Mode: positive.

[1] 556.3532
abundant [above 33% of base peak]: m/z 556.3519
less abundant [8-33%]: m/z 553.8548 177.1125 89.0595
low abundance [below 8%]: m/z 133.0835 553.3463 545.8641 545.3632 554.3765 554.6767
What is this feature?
Low-mass fragments fit 89.0595 C4H9O2+. Possible markers: 89.0595 (polyethylene glycol unit). Elutes at 6.0 min.

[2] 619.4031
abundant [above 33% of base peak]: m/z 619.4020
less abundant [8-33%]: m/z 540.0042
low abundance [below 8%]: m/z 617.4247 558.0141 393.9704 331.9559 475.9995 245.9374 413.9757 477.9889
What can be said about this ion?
Ion formula probably C30H60NaO11+. This scan alone may not settle the call. Elutes at 6.1 min.

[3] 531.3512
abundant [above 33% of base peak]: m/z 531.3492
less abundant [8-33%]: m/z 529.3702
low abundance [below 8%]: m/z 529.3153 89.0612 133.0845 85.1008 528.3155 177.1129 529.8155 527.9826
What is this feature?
Ion formula probably C26H52NaO9+. Another ion of the same compound would help confirm this. Elutes at 6.2 min.
